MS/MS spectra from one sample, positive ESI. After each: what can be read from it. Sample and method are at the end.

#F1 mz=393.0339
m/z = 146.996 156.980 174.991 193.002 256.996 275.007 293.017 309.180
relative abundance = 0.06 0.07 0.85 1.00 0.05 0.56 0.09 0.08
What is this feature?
Candidate ion formulas, none certain: C11H13N4O10S+, score 0.17. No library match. RT = 2.4 min

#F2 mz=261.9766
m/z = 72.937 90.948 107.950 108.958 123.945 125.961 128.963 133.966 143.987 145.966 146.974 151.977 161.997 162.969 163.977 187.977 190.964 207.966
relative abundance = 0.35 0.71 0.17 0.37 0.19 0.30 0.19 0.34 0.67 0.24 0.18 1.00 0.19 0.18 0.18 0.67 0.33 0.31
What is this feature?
Reads as inorganic or metal-containing ion. RT = 2.4 min

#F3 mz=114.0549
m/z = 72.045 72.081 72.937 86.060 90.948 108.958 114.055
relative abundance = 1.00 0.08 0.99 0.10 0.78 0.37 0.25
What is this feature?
Ion formula C5H8NO2+; adduct and structure open. Possibly formed in the source. Some main peaks are unassigned, so the spectrum may be mixed. RT = 2.0 min

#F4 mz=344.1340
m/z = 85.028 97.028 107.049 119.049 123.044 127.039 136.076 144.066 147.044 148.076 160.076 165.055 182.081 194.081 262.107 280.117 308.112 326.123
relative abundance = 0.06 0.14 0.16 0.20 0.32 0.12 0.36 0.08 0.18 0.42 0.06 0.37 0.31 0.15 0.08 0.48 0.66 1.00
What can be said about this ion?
Likely N-Fructosyl tyrosine, O=C(O)C(Cc1ccc(O)cc1)NCC1(O)OC(CO)C(O)C1O or a close isomer (C15H21NO8, [M+H]+). RT = 2.1 min.
Ranked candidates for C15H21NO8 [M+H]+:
N-(1-deoxy-fructopyranos-1-yl)-tyrosine betaine, O=C(O)C(Cc1ccc(O)cc1)NCC1(O)OCC(O)C(O)C1O (18%)
N-Fructosyl tyrosine, O=C(O)C(Cc1ccc(O)cc1)NCC1(O)OC(CO)C(O)C1O (17%)
O=C(O)C(Cc1ccc(O)cc1)NCC(=O)C(O)C(O)C(O)CO (3%)
none of these (62%)
Annotated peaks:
85.028 = C4H5O2+
97.028 = C5H5O2+
107.049 = C7H7O+
119.049 = C8H7O+
123.044 = C7H7O2+
127.039 = C6H7O3+
136.076 = C8H10NO+
144.066 = C6H10NO3+
147.044 = C9H7O2+
148.076 = C9H10NO+
160.076 = C10H10NO+
165.055 = C9H9O3+
182.081 = C9H12NO3+
194.081 = C10H12NO3+
262.107 = C14H16NO4+ (loss of CH6O4)
280.117 = C14H18NO5+ (loss of CH2O2 + H2O)
308.112 = C15H18NO6+ (loss of 2 H2O)
326.123 = C15H20NO7+ (loss of H2O)

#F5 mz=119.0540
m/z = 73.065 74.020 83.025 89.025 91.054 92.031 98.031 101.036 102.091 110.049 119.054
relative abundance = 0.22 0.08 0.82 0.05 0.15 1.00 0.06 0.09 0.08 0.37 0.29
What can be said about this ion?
By mass alone: 73.065 C4H9O+. No confident formula. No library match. RT = 2.3 min

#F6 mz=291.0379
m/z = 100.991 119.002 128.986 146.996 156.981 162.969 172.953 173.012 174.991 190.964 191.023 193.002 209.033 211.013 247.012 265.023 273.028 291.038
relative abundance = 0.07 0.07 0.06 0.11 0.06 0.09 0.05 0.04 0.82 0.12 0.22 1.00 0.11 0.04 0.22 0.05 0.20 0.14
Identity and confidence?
Reads as metal adduct ion. RT = 2.4 min

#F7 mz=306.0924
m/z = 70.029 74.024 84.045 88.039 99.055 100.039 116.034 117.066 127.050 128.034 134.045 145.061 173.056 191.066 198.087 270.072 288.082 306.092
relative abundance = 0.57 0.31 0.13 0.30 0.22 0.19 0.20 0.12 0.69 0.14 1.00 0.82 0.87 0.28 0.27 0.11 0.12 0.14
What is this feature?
Ion formula probably C10H16N3O8+. RT = 2.0 min.
Annotated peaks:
70.029 = C3H4NO+
74.024 = C2H4NO2+
84.045 = C4H6NO+
88.039 = C3H6NO2+
99.055 = C4H7N2O+
100.039 = C4H6NO2+
116.034 = C4H6NO3+
117.066 = C4H9N2O2+
127.050 = C5H7N2O2+
128.034 = C5H6NO3+
134.045 = C4H8NO4+
145.061 = C5H9N2O3+
173.056 = C6H9N2O4+
191.066 = C6H11N2O5+
198.087 = C8H12N3O3+
270.072 = C10H12N3O6+ (loss of 2 H2O)
288.082 = C10H14N3O7+ (loss of H2O)
306.092 = C10H16N3O8+ (precursor)

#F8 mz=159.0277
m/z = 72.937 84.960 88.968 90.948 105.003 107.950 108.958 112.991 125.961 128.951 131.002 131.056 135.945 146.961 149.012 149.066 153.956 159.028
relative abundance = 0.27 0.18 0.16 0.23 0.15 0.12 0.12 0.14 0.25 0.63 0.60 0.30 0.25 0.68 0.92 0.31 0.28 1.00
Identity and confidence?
Reads as inorganic or metal-containing ion. RT = 2.0 min

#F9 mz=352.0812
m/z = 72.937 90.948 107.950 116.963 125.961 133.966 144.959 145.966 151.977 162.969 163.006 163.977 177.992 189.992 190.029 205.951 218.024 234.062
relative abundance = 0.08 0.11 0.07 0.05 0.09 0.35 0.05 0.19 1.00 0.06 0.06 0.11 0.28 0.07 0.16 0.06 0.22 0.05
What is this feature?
Likely iron adduct ion: FeC12H24O8+. RT = 2.3 min

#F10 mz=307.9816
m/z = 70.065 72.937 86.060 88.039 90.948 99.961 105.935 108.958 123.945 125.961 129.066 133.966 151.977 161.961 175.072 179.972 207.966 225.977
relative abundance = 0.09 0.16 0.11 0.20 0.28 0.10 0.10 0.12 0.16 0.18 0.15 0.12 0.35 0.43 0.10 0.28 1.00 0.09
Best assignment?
Reads as inorganic or metal-containing ion. RT = 2.4 min

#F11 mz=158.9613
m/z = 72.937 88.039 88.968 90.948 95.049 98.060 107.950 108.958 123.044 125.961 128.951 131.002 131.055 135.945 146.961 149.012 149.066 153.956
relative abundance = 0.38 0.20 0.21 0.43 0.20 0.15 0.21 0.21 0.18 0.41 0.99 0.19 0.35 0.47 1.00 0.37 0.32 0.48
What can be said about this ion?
Reads as inorganic or metal-containing ion. RT = 2.1 min

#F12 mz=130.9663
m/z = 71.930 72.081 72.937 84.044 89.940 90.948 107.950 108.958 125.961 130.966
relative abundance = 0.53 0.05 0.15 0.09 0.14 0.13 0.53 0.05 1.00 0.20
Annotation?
Reads as inorganic or metal-containing ion. RT = 2.1 min

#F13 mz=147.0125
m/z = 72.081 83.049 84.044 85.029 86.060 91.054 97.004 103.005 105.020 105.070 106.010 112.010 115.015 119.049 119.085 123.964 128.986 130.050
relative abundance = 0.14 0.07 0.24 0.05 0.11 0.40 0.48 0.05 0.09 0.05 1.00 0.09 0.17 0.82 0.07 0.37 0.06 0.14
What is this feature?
By mass alone: 85.029 C4H5O2+, 83.049 C5H7O+. No confident formula. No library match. RT = 2.4 min

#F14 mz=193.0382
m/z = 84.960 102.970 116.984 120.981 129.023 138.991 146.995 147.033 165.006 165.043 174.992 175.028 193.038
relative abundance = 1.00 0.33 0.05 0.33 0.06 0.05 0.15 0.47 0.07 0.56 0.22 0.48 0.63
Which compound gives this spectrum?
Likely calcium adduct ion: CaC5H13O5+. RT = 2.3 min

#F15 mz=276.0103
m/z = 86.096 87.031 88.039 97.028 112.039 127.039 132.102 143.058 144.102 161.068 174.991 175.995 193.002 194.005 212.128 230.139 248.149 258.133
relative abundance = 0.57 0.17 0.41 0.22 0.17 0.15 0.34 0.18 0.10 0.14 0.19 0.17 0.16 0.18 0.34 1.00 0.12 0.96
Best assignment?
By mass alone: 97.028 C5H5O2+, 88.039 C3H6NO2+. No confident formula. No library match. RT = 2.4 min

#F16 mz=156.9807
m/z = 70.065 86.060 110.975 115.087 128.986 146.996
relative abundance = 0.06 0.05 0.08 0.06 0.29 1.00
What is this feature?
Reads as metal adduct ion. RT = 2.4 min

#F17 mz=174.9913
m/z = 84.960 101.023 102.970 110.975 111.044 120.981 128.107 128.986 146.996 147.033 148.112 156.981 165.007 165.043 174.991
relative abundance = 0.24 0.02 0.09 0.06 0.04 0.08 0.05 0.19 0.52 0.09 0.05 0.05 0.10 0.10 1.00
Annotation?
Likely calcium adduct ion: CaC4H7O5+. RT = 2.4 min

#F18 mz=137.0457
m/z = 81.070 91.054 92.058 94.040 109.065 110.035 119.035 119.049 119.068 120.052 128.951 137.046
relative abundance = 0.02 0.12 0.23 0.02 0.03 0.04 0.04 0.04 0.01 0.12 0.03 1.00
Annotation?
Likely formula C5H4N4O ([M+H]+, ion C5H5N4O+). RT = 2.1 min

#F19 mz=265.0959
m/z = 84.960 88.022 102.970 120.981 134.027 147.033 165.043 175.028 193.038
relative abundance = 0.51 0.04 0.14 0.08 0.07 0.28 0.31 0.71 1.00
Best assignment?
Likely calcium adduct ion: CaC9H21O6+. RT = 2.2 min

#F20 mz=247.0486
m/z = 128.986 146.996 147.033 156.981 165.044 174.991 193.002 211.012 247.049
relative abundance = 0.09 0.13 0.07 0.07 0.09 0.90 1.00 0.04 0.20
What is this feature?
Reads as metal adduct ion. RT = 2.3 min

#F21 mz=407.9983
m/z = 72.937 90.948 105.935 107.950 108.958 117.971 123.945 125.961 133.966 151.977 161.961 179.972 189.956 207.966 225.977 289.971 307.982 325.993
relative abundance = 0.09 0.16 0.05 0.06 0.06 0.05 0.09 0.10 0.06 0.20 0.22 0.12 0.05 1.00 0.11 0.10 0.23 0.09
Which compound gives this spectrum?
Reads as inorganic or metal-containing ion. RT = 2.4 min

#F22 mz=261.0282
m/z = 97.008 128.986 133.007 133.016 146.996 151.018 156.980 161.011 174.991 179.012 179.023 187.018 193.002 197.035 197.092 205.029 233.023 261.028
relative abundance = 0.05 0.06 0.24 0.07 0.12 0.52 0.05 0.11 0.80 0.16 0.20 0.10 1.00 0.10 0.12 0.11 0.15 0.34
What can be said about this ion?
Reads as metal adduct ion. RT = 2.4 min

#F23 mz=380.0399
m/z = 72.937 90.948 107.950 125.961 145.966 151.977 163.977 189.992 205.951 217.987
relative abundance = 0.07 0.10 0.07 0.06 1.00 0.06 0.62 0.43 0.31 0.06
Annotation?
Reads as inorganic or metal-containing ion. RT = 2.4 min

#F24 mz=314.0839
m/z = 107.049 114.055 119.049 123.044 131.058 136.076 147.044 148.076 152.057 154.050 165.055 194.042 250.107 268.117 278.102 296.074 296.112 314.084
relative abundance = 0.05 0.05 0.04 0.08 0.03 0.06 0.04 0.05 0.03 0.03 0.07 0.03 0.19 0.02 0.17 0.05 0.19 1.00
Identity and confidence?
Mass differences fit H2O to 296.074. By mass alone: 154.050 C7H8NO3+, 136.076 C8H10NO+, 123.044 C7H7O2+, 114.055 C5H8NO2+, 107.049 C7H7O+. Commonly read as 136.076 (tyrosine immonium), though other structures fit. No confident formula. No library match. RT = 2.5 min

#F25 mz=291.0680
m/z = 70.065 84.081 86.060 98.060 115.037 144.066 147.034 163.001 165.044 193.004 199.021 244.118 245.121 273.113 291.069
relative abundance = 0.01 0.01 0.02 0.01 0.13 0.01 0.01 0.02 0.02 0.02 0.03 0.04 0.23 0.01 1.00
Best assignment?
Ion formula C9H16NaO9+; adduct and structure open. A better scan would help confirm this. RT = 2.1 min

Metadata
Source: Ampelomyces
Acquired on: Q Exactive
This injection: material: fungal Filtrate; method: Scherzo column, positive ESI, Q Exactive; extract: methanol-water (1:1)
Dataset: Tomato Endophyte Positive Mode
